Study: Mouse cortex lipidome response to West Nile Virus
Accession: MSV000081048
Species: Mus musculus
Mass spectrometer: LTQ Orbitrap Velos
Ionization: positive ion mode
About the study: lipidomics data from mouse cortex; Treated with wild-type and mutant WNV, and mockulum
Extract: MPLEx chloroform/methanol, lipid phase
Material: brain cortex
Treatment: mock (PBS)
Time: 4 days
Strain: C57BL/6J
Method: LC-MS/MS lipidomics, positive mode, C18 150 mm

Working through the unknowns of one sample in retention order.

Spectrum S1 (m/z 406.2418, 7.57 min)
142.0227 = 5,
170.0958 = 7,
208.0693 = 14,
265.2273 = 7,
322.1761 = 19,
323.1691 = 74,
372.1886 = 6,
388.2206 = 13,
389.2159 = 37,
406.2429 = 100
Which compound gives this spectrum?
Neutral losses: NH3 to 389.2159. By mass alone: 170.0958 C12H12N+. Formula: undetermined. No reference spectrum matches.

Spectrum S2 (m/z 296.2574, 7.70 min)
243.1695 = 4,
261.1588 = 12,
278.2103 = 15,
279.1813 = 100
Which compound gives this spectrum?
Tentative composition C18H34NO2+. This ion alone may not settle the call. Much of the strong signal is not assigned to this ion.

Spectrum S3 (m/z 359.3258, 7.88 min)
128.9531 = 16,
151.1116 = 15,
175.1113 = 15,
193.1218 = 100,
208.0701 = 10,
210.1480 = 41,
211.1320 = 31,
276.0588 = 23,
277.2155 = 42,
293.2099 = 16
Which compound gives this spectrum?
By mass alone: 151.1116 C10H15O+. Formula: undetermined. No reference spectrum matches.
